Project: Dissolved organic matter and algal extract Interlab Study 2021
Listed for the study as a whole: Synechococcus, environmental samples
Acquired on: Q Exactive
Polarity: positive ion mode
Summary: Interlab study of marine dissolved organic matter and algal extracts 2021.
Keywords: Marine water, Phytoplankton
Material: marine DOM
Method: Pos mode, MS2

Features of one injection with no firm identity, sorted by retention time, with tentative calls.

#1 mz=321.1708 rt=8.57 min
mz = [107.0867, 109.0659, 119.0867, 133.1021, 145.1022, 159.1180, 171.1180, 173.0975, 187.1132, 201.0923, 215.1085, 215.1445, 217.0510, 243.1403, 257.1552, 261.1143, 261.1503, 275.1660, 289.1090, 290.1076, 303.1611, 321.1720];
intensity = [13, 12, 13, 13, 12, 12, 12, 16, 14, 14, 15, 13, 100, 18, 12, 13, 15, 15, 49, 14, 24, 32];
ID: Ion C18H25O5+, likely [M+H]+ of C18H24O5; structure open. Confidence 0.83.
Assigned peaks: m/z 107.0867 C8H11+; m/z 109.0659 C7H9O+; m/z 119.0867 C9H11+; m/z 159.1180 C12H15+; m/z 171.1180 C13H15+; m/z 173.0975 C12H13O+; m/z 187.1132 C13H15O+; m/z 201.0923 C13H13O2+; m/z 215.1085 C14H15O2+; m/z 215.1445 C15H19O+; m/z 243.1403 C16H19O2+; m/z 257.1552 C17H21O2+; m/z 261.1143 C15H17O4+; m/z 261.1503 C16H21O3+; m/z 275.1660 C17H23O3+; m/z 303.1611 C18H23O4+; m/z 321.1720 precursor

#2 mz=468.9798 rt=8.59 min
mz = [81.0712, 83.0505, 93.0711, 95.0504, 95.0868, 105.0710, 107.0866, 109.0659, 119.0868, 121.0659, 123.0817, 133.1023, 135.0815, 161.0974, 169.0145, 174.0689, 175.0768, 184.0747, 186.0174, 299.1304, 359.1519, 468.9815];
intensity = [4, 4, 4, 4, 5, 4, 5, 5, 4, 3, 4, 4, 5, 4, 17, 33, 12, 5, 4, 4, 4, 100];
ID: Small ions: 121.0659 C8H9O+, 119.0868 C9H11+, 109.0659 C7H9O+, 107.0866 C8H11+, 105.0710 C8H9+, 95.0868 C7H11+, 95.0504 C6H7O+, 93.0711 C7H9+, 83.0505 C5H7O+, 81.0712 C6H9+.

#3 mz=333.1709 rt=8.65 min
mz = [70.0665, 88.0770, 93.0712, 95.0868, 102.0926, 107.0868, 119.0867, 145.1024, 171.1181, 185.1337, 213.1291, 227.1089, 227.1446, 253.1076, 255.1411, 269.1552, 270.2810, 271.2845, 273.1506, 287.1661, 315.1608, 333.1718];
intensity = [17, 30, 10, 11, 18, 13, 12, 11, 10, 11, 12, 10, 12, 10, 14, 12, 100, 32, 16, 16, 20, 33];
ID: Losses from the precursor: H2O to 315.1608, CH2O2 to 287.1661, C2H4O2 to 273.1506, CH2O2 + H2O to 269.1552. Small ions: 171.1181 C13H15+, 119.0867 C9H11+, 107.0868 C8H11+, 102.0926 C5H12NO+, 95.0868 C7H11+, 93.0712 C7H9+, 88.0770 C4H10NO+, 70.0665 C4H8N+. Often a marker: 70.0665 (proline immonium); isomers are possible.

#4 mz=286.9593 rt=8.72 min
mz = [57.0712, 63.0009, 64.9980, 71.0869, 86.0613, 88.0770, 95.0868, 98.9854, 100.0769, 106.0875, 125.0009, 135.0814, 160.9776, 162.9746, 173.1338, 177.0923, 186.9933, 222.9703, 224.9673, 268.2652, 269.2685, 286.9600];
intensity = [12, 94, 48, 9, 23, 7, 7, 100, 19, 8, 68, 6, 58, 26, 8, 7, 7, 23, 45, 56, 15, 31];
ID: Best ion formula, uncertain: C6H13Cl3O4P+. The selected precursor is its M+2 isotope peak.

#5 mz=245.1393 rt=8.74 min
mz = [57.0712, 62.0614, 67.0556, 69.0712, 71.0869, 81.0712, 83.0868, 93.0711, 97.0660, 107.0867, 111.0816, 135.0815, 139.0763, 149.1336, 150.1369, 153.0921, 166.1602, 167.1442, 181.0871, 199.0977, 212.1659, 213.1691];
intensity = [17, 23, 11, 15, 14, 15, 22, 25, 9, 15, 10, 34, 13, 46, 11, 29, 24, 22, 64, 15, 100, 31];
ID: Ion C12H21O5+, likely [M+H]+ of C12H20O5; structure open. Confidence 0.94.
Assigned peaks: m/z 57.0712 C4H9+; m/z 67.0556 C5H7+; m/z 69.0712 C5H9+; m/z 71.0869 C5H11+; m/z 81.0712 C6H9+; m/z 83.0868 C6H11+; m/z 93.0711 C7H9+; m/z 97.0660 C6H9O+; m/z 107.0867 C8H11+; m/z 111.0816 C7H11O+; m/z 139.0763 C8H11O2+; m/z 149.1336 C11H17+; m/z 153.0921 C9H13O2+; m/z 167.1442 C11H19O+; m/z 181.0871 C10H13O3+; m/z 199.0977 C10H15O4+

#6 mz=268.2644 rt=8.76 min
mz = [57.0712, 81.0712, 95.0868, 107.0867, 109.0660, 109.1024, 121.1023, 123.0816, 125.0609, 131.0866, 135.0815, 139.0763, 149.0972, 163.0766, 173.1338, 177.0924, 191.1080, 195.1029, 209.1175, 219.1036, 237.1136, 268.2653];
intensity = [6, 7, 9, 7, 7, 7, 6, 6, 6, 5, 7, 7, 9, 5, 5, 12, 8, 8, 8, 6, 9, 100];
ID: Ion formula C17H34NO+; adduct and structure open. Another ion of the same compound would help confirm this.

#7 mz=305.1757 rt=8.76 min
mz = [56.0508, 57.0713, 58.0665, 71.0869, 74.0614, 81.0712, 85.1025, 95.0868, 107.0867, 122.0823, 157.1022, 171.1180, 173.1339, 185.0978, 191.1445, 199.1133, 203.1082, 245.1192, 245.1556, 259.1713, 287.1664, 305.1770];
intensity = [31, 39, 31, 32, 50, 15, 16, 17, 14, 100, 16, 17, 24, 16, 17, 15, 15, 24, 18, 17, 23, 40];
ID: Ion C18H25O4+, likely [M+H]+ of C18H24O4; structure open. Confidence 0.84.
Assigned peaks: m/z 57.0713 C4H9+; m/z 71.0869 C5H11+; m/z 81.0712 C6H9+; m/z 85.1025 C6H13+; m/z 95.0868 C7H11+; m/z 107.0867 C8H11+; m/z 157.1022 C12H13+; m/z 171.1180 C13H15+; m/z 173.1339 C13H17+; m/z 185.0978 C13H13O+; m/z 191.1445 C13H19O+; m/z 199.1133 C14H15O+; m/z 203.1082 C13H15O2+; m/z 245.1192 C15H17O3+; m/z 245.1556 C16H21O2+; m/z 259.1713 C17H23O2+; m/z 287.1664 C18H23O3+; m/z 305.1770 precursor

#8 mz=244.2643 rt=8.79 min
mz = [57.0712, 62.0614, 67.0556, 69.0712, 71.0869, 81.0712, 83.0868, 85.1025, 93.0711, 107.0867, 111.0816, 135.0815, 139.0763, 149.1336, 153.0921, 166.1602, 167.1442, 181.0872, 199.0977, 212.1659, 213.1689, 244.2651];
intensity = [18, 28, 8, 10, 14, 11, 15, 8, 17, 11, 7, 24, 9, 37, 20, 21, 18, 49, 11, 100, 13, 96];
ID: Ion C15H34NO+, likely [M+H]+ of C15H33NO; structure open. Much of the strong signal is not assigned to this ion.

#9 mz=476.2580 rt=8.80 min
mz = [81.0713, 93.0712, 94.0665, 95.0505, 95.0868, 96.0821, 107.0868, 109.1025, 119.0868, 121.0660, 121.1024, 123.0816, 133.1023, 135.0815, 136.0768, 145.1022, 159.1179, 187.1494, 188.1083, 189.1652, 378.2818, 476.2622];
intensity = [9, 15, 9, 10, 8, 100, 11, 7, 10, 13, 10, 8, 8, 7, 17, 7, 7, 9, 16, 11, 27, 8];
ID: Losses from the precursor: H3PO4 to 378.2818. Small ions: 159.1179 C12H15+, 136.0768 C8H10NO+, 121.0660 C8H9O+, 119.0868 C9H11+, 109.1025 C8H13+, 107.0868 C8H11+, 96.0821 C6H10N+, 95.0868 C7H11+, 95.0505 C6H7O+, 94.0665 C6H8N+, 93.0712 C7H9+, 81.0713 C6H9+. Often a marker: 136.0768 (tyrosine immonium); isomers are possible. Ranked ion formulas (unconfirmed): C26H39NO5P+ (100% of fragment height).

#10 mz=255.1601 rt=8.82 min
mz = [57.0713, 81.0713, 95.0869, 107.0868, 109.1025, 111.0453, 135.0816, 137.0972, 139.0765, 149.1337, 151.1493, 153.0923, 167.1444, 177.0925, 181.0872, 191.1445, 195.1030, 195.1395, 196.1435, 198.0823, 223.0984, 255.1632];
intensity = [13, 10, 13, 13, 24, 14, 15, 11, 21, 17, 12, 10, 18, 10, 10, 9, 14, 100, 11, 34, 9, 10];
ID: Ion C14H23O4+, likely [M+H]+ of C14H22O4; structure open. Confidence 0.85.
Assigned peaks: m/z 57.0713 C4H9+; m/z 81.0713 C6H9+; m/z 95.0869 C7H11+; m/z 107.0868 C8H11+; m/z 109.1025 C8H13+; m/z 111.0453 C6H7O2+; m/z 137.0972 C9H13O+; m/z 139.0765 C8H11O2+; m/z 149.1337 C11H17+; m/z 151.1493 C11H19+; m/z 153.0923 C9H13O2+; m/z 167.1444 C11H19O+; m/z 177.0925 C11H13O2+; m/z 181.0872 C10H13O3+; m/z 191.1445 C13H19O+; m/z 195.1030 C11H15O3+; m/z 195.1395 C12H19O2+; m/z 255.1632 precursor

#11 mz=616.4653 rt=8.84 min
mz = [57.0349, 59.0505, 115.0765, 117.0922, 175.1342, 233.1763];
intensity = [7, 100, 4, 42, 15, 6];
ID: [M+NH4]+ of C30H62O11, probably PPG (10), CC(O)COC(C)COC(C)COC(C)COC(C)COC(C)COC(C)COC(C)COC(C)COC(C)CO. Likely class: Organooxygen compounds. Confidence 0.79.
Assigned peaks: m/z 57.0349 C3H5O+; m/z 59.0505 C3H7O+; m/z 115.0765 C6H11O2+; m/z 117.0922 C6H13O2+; m/z 175.1342 C9H19O3+; m/z 233.1763 C12H25O4+
Structure candidates for C30H62O11 [M+NH4]+, most likely first: PPG (10), CC(O)COC(C)COC(C)COC(C)COC(C)COC(C)COC(C)COC(C)COC(C)COC(C)CO (0.79); CC(O)COC(C)COC(C)COC(C)COC(C)COCC(C)OCC(C)OCC(C)OCC(C)OCC(C)O (0.06); not listed (0.15)

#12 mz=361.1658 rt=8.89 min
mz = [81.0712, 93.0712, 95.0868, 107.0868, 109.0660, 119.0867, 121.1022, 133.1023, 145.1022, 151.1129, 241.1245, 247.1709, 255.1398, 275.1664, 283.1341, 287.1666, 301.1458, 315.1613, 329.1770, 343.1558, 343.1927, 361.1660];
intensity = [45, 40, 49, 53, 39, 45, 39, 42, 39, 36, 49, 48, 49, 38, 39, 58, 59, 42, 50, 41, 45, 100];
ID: Ion C20H25O6+, likely [M+H]+ of C20H24O6; structure open. Confidence 0.85.
Assigned peaks: m/z 81.0712 C6H9+; m/z 93.0712 C7H9+; m/z 95.0868 C7H11+; m/z 107.0868 C8H11+; m/z 109.0660 C7H9O+; m/z 119.0867 C9H11+; m/z 151.1129 C10H15O+; m/z 241.1245 C16H17O2+; m/z 247.1709 C16H23O2+; m/z 255.1398 C17H19O2+; m/z 275.1664 C17H23O3+; m/z 283.1341 C18H19O3+; m/z 287.1666 C18H23O3+; m/z 301.1458 C18H21O4+; m/z 315.1613 C19H23O4+; m/z 343.1558 C20H23O5+; m/z 361.1660 precursor

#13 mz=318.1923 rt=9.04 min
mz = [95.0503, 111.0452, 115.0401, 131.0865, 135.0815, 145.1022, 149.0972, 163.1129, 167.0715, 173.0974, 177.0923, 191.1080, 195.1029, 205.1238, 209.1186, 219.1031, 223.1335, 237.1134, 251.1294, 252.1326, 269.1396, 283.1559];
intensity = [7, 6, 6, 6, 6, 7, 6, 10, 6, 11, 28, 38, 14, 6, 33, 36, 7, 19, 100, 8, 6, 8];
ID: Best ion formula, uncertain: C15H28NO6+. Confidence 0.53.
Assigned peaks: m/z 95.0503 C6H7O+; m/z 111.0452 C6H7O2+; m/z 115.0401 C5H7O3+; m/z 131.0865 C10H11+; m/z 149.0972 C10H13O+; m/z 163.1129 C11H15O+; m/z 167.0715 C9H11O3+; m/z 173.0974 C12H13O+; m/z 191.1080 C12H15O2+; m/z 205.1238 C13H17O2+; m/z 209.1186 C12H17O3+; m/z 219.1031 C13H15O3+; m/z 223.1335 C13H19O3+; m/z 237.1134 C13H17O4+; m/z 251.1294 C14H19O4+; m/z 269.1396 C14H21O5+; m/z 283.1559 C15H23O5+

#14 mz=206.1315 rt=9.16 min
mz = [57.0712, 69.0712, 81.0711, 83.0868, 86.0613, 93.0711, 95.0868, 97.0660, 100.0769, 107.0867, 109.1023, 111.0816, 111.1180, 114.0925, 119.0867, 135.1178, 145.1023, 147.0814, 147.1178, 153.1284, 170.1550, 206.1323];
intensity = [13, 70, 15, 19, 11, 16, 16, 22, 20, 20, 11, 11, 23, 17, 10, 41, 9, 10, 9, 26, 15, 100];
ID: Losses from the precursor: HCl to 170.1550. Small ions: 147.1178 C11H15+, 135.1178 C10H15+, 119.0867 C9H11+, 114.0925 C6H12NO+, 111.1180 C8H15+, 111.0816 C7H11O+, 109.1023 C8H13+, 107.0867 C8H11+, 100.0769 C5H10NO+, 97.0660 C6H9O+, 95.0868 C7H11+, 93.0711 C7H9+, 86.0613 C4H8NO+, 83.0868 C6H11+, 81.0711 C6H9+, 69.0712 C5H9+, 57.0712 C4H9+.

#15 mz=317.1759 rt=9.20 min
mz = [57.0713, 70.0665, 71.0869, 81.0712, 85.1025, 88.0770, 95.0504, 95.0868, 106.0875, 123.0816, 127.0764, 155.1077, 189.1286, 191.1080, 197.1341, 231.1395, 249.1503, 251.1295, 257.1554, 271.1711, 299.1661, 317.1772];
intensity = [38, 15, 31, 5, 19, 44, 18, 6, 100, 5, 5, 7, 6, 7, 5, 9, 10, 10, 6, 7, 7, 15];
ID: Small ions: 106.0875 C4H12NO2+, 95.0868 C7H11+, 95.0504 C6H7O+, 88.0770 C4H10NO+, 85.1025 C6H13+, 81.0712 C6H9+, 71.0869 C5H11+, 70.0665 C4H8N+. Often a marker: 70.0665 (proline immonium); isomers are possible.

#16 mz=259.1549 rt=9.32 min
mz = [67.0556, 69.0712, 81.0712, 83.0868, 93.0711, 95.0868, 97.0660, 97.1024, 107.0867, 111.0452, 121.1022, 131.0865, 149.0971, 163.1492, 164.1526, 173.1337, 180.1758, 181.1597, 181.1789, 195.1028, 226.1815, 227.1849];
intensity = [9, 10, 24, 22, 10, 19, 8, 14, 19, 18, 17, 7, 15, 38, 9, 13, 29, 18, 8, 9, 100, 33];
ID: Best ion formula, uncertain: C13H23O5+. Confidence 0.52.
Assigned peaks: m/z 67.0556 C5H7+; m/z 69.0712 C5H9+; m/z 81.0712 C6H9+; m/z 83.0868 C6H11+; m/z 93.0711 C7H9+; m/z 95.0868 C7H11+; m/z 97.0660 C6H9O+; m/z 97.1024 C7H13+; m/z 107.0867 C8H11+; m/z 111.0452 C6H7O2+; m/z 131.0865 C10H11+; m/z 149.0971 C10H13O+; m/z 163.1492 C12H19+; m/z 181.1597 C12H21O+; m/z 195.1028 C11H15O3+

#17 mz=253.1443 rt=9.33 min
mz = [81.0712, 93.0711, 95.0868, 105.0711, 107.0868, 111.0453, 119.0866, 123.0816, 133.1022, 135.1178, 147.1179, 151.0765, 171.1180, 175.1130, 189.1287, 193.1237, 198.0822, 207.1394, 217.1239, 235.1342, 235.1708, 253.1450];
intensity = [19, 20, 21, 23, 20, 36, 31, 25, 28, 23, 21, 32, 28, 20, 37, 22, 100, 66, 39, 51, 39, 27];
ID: Ion C14H21O4+, likely [M+H]+ of C14H20O4; structure open. Confidence 0.71.
Assigned peaks: m/z 81.0712 C6H9+; m/z 93.0711 C7H9+; m/z 95.0868 C7H11+; m/z 105.0711 C8H9+; m/z 107.0868 C8H11+; m/z 111.0453 C6H7O2+; m/z 119.0866 C9H11+; m/z 135.1178 C10H15+; m/z 147.1179 C11H15+; m/z 151.0765 C9H11O2+; m/z 171.1180 C13H15+; m/z 175.1130 C12H15O+; m/z 189.1287 C13H17O+; m/z 193.1237 C12H17O2+; m/z 207.1394 C13H19O2+; m/z 217.1239 C14H17O2+; m/z 235.1342 C14H19O3+; m/z 253.1450 precursor

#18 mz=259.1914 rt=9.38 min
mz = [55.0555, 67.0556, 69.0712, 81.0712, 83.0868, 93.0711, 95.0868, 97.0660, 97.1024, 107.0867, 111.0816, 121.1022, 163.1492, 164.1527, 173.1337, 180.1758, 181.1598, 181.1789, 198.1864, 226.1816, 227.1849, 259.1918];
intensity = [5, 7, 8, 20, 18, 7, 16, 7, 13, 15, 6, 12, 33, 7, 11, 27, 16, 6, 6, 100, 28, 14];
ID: Ion C14H27O4+, likely [M+H]+ of C14H26O4; structure open.

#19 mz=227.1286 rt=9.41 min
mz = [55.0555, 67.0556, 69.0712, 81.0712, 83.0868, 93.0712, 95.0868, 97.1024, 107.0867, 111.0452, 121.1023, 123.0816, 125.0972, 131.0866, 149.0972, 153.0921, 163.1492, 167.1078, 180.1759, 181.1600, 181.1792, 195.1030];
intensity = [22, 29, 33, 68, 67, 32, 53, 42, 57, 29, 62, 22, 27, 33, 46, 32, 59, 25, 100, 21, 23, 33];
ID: Ion C12H19O4+, likely [M+H]+ of C12H18O4; structure open. Confidence 0.97.
Assigned peaks: m/z 55.0555 C4H7+; m/z 67.0556 C5H7+; m/z 69.0712 C5H9+; m/z 81.0712 C6H9+; m/z 83.0868 C6H11+; m/z 93.0712 C7H9+; m/z 95.0868 C7H11+; m/z 97.1024 C7H13+; m/z 107.0867 C8H11+; m/z 111.0452 C6H7O2+; m/z 125.0972 C8H13O+; m/z 131.0866 C10H11+; m/z 149.0972 C10H13O+; m/z 153.0921 C9H13O2+; m/z 167.1078 C10H15O2+; m/z 195.1030 C11H15O3+

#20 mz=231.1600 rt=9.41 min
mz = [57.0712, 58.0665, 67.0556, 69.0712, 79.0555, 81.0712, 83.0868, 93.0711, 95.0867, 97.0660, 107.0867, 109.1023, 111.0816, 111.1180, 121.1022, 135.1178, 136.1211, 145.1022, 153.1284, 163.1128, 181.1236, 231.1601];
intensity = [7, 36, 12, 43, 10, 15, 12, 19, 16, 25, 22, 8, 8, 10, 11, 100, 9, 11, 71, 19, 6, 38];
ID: [M+H]+ of C12H22O4; a weak lead is 11-methoxy-11-oxoundecanoic acid, COC(=O)CCCCCCCCCC(=O)O or something close to it. Confidence 0.51.
Assigned peaks: m/z 57.0712 C4H9+; m/z 67.0556 C5H7+; m/z 69.0712 C5H9+; m/z 79.0555 C6H7+; m/z 81.0712 C6H9+; m/z 83.0868 C6H11+; m/z 93.0711 C7H9+; m/z 95.0867 C7H11+; m/z 97.0660 C6H9O+; m/z 107.0867 C8H11+; m/z 109.1023 C8H13+; m/z 111.0816 C7H11O+; m/z 111.1180 C8H15+; m/z 135.1178 C10H15+; m/z 153.1284 C10H17O+; m/z 163.1128 C11H15O+; m/z 181.1236 C11H17O2+; m/z 231.1601 precursor
Structure candidates for C12H22O4 [M+H]+, most likely first: 11-methoxy-11-oxoundecanoic acid, COC(=O)CCCCCCCCCC(=O)O (0.12); Dodecanedioic acid, O=C(O)CCCCCCCCCCC(=O)O (0.12); not listed (0.76)

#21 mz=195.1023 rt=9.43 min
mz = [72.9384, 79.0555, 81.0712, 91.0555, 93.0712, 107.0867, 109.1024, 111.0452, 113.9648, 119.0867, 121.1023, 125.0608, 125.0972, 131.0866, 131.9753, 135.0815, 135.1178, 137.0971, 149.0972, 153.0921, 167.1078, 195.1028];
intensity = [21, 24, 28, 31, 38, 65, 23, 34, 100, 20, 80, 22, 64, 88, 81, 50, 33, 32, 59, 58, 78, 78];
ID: Ion formula C11H15O3+; adduct and structure open. Confidence 1.00.
Assigned peaks: m/z 79.0555 C6H7+; m/z 81.0712 C6H9+; m/z 91.0555 C7H7+; m/z 93.0712 C7H9+; m/z 107.0867 C8H11+; m/z 109.1024 C8H13+; m/z 111.0452 C6H7O2+; m/z 119.0867 C9H11+; m/z 125.0608 C7H9O2+; m/z 125.0972 C8H13O+; m/z 131.0866 C10H11+; m/z 137.0971 C9H13O+; m/z 149.0972 C10H13O+; m/z 153.0921 C9H13O2+; m/z 167.1078 C10H15O2+; m/z 195.1028 precursor

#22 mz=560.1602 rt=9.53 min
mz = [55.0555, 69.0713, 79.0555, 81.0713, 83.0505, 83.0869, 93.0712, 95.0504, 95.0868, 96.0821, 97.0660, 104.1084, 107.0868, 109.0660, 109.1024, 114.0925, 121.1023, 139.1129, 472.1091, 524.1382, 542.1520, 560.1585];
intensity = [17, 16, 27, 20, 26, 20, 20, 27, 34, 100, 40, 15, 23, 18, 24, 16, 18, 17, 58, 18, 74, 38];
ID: Losses from the precursor: H2O to 542.1520. Small ions: 139.1129 C9H15O+, 114.0925 C6H12NO+, 109.1024 C8H13+, 109.0660 C7H9O+, 107.0868 C8H11+, 104.1084 C5H14NO+, 97.0660 C6H9O+, 96.0821 C6H10N+, 95.0868 C7H11+, 95.0504 C6H7O+, 93.0712 C7H9+, 83.0869 C6H11+, 83.0505 C5H7O+, 81.0713 C6H9+, 79.0555 C6H7+, 69.0713 C5H9+, 55.0555 C4H7+. Ranked ion formulas (unconfirmed): C27H30NO10S+ (96% of fragment height).
